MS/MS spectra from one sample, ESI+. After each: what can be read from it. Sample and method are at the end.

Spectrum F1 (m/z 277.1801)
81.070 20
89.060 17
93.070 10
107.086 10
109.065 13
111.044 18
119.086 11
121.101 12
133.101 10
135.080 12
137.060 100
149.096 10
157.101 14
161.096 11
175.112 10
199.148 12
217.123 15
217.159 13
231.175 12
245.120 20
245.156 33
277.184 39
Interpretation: C17H25O3+; most likely C17H24O3 as [M+H]+. No structure assigned. Retention 9.9 min.
Annotated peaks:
81.070: C6H9+
93.070: C7H9+
107.086: C8H11+
109.065: C7H9O+
111.044: C6H7O2+
119.086: C9H11+
121.101: C9H13+
133.101: C10H13+
135.080: C9H11O+
137.060: C8H9O2+
149.096: C10H13O+
157.101: C12H13+
161.096: C11H13O+
175.112: C12H15O+
199.148: C15H19+
217.123: C14H17O2+
217.159: C15H21O+
231.175: C16H23O+
277.184: C17H25O3+ precursor
Chance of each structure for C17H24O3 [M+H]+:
shogaol, CCCCCC=CC(=O)CCc1ccc(O)c(OC)c1, p=0.14
COC12OC(=O)C=C1CCC1(C)C(C)=CC2CCC1C, p=0.04
something else, p=0.82

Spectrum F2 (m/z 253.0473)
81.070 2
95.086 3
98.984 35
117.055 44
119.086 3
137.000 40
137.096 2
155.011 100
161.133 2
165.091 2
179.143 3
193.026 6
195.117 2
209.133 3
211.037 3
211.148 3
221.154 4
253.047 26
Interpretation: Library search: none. Ranked ion formulas (unconfirmed): C8H14O7P+, score 0.53; C13H10NaO4+, score 0.13. Top candidate: [M+H]+ of C8H13O7P. If C8H14O7P+: peaks explained: 193.026 C6H10O5P+, 155.011 C3H8O5P+, 137.000 C3H6O4P+, 117.055 C5H9O3+, 98.984 H4O4P+. Retention 10.2 min.

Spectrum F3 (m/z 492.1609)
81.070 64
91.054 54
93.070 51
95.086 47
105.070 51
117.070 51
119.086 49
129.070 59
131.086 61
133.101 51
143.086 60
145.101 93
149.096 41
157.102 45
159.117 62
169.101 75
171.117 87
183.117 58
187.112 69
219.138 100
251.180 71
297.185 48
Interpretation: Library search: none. Ranked ion formulas (unconfirmed): C24H31NO6PS+, score 0.08. Small ions: 171.117 C13H15+, 169.101 C13H13+, 159.117 C12H15+, 157.102 C12H13+, 149.096 C10H13O+, 145.101 C11H13+, 143.086 C11H11+, 133.101 C10H13+, 131.086 C10H11+, 129.070 C10H9+, 119.086 C9H11+, 117.070 C9H9+, 105.070 C8H9+, 95.086 C7H11+, 93.070 C7H9+, 91.054 C7H7+, 81.070 C6H9+. Retention 10.2 min.

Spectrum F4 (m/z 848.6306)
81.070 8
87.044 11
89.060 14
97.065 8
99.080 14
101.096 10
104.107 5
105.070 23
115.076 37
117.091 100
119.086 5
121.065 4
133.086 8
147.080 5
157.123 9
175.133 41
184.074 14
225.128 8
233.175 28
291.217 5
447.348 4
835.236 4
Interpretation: [M+NH4]+ of C42H86O15, probably CC(O)COC(C)COC(C)COC(C)COC(C)COC(C)COC(C)COC(C)COC(C)COC(C)COC(C)COC(C)COC(C)COC(C)CO. Retention 10.3 min.
Annotated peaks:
81.070: C6H9+
87.044: C4H7O2+
89.060: C4H9O2+ from *COC(C)CO
97.065: C6H9O+
99.080: C6H11O+
101.096: C6H13O+
105.070: C8H9+
115.076: C6H11O2+
117.091: C6H13O2+
119.086: C9H11+
133.086: C6H13O3+
147.080: C10H11O+
157.123: C9H17O2+
175.133: C9H19O3+
184.074: C9H12O4+•
225.128: C16H17O+
233.175: C12H25O4+
291.217: C15H31O5+
447.348: C28H47O4+
Chance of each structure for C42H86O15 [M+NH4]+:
CC(O)COC(C)COC(C)COC(C)COC(C)COC(C)COC(C)COC(C)COC(C)COC(C)COC(C)COC(C)COC(C)COC(C)CO, p=0.72
OCCCOCCCOCCCOCCCOCCCOCCCOCCCOCCCOCCCOCCCOCCCOCCCOCCCOCCCO, p=0.05
something else, p=0.23

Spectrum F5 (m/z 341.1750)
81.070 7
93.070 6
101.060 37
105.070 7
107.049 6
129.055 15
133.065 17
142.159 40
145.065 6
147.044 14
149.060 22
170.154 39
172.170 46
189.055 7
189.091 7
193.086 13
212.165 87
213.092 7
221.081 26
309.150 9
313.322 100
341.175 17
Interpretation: Ion formula probably C21H25O4+. This spectrum alone may not be enough to confirm it. Some main peaks are unassigned, so the spectrum may be mixed. Retention 10.4 min.

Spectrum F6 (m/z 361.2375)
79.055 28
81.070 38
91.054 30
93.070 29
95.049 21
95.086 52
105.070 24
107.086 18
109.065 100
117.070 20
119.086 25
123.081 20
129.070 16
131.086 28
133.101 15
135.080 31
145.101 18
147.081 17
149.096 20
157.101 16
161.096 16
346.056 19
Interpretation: C22H33O4+; most likely C22H32O4 as [M+H]+. No structure assigned. Retention 10.5 min.
Annotated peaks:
79.055: C6H7+
81.070: C6H9+
91.054: C7H7+
93.070: C7H9+
95.049: C6H7O+
95.086: C7H11+
105.070: C8H9+
107.086: C8H11+
109.065: C7H9O+
117.070: C9H9+
119.086: C9H11+
123.081: C8H11O+
129.070: C10H9+
131.086: C10H11+
133.101: C10H13+
135.080: C9H11O+
145.101: C11H13+
147.081: C10H11O+
149.096: C10H13O+
157.101: C12H13+
161.096: C11H13O+

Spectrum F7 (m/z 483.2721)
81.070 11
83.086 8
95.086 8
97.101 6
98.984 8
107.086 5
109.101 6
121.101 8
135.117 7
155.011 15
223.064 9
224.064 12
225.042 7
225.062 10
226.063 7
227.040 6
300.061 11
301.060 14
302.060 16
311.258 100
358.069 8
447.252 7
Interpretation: C22H44O9P+; most likely C22H43O9P as [M+H]+. No structure assigned. A better scan would help confirm this. Retention 10.7 min.
Annotated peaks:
81.070: C6H9+
83.086: C6H11+
95.086: C7H11+
97.101: C7H13+
98.984: H4O4P+
107.086: C8H11+
109.101: C8H13+
121.101: C9H13+
135.117: C10H15+
155.011: C3H8O5P+
311.258: C19H35O3+
447.252: C22H40O7P+

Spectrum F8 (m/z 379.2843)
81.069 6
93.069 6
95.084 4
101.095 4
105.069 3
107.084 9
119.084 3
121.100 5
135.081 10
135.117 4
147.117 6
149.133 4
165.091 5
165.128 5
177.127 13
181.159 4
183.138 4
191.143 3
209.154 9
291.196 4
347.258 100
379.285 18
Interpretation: C23H39O4+; most likely C23H38O4 as [M+H]+. No structure assigned. Retention 10.7 min.
Annotated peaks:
135.081: C9H11O+
147.117: C11H15+
149.133: C11H17+
165.091: C10H13O2+
165.128: C11H17O+
177.127: C12H17O+
181.159: C12H21O+
209.154: C13H21O2+
291.196: C18H27O3+
347.258: C22H35O3+
379.285: C23H39O4+ precursor

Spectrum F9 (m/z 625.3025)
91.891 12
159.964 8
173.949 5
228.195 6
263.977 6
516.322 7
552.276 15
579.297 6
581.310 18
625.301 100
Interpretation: The ion is C36H41N4O6+. A better scan would help confirm this. Retention 10.8 min.

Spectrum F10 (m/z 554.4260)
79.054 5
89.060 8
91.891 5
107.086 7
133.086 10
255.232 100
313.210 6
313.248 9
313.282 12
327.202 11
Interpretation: [M+NH4]+ of C28H56O9; a weak lead is CCCCCCCCCCCCCC(=O)OCCOCCOCCOCCOCCOCCOCCO or something close to it. Class: Fatty Acyls. Retention 10.9 min.
Annotated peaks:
79.054: C6H7+
89.060: C4H9O2+
107.086: C8H11+
133.086: C6H13O3+
255.232: C16H31O2+
327.202: C14H31O8+
Chance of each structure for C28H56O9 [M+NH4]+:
CCCCCCCCCCCCCC(=O)OCCOCCOCCOCCOCCOCCOCCO, p=0.62
something else, p=0.38

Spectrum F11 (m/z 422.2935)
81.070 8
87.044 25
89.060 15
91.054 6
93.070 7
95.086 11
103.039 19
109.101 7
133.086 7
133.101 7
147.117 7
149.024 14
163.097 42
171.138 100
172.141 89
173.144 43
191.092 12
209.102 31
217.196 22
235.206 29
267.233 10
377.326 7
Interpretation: Ion formula probably C21H44NO5S+. Retention 11.0 min.
Annotated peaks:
81.070: C6H9+
87.044: C4H7O2+
91.054: C7H7+
93.070: C7H9+
95.086: C7H11+
103.039: C4H7O3+
109.101: C8H13+
133.101: C10H13+
147.117: C11H15+
163.097: C7H15O4+
171.138: C10H19O2+
191.092: C8H15O5+
217.196: C16H25+
267.233: C17H31O2+

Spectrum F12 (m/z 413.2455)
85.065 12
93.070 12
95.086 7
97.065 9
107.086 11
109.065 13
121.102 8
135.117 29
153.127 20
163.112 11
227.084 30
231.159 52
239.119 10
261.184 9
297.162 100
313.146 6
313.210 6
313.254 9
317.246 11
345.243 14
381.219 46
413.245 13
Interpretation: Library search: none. Ranked ion formulas (unconfirmed): C22H38O5P+, score 0.83. Top candidate: [M+H]+ of C22H37O5P. If C22H38O5P+: peaks explained: 381.219 C21H34O4P+, 313.254 C22H33O+, 297.162 C16H26O3P+, 227.084 C11H16O3P+, 163.112 C11H15O+, 153.127 C10H17O+, 135.117 C10H15+, 121.102 C9H13+, 109.065 C7H9O+, 107.086 C8H11+, 97.065 C6H9O+, 95.086 C7H11+, 93.070 C7H9+, 85.065 C5H9O+. Neutral losses: CH4O to 381.219. Retention 11.1 min.

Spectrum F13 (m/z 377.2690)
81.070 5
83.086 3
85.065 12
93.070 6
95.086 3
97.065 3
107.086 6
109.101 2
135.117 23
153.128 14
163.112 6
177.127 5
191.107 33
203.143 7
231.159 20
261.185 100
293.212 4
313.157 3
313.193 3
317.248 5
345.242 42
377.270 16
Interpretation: C23H37O4+; most likely C23H36O4 as [M+H]+. No structure assigned. Retention 11.3 min.
Annotated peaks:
81.070: C6H9+
85.065: C5H9O+
93.070: C7H9+
107.086: C8H11+
135.117: C10H15+
153.128: C10H17O+
163.112: C11H15O+
177.127: C12H17O+
191.107: C12H15O2+
203.143: C14H19O+
231.159: C12H23O4+
261.185: C17H25O2+
317.248: C21H33O2+
345.242: C22H33O3+
377.270: C23H37O4+ precursor

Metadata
Source given for the study: Ocean Environmental Samples
MS platform: Q Exactive
Run details: method: Q Exactive
Project: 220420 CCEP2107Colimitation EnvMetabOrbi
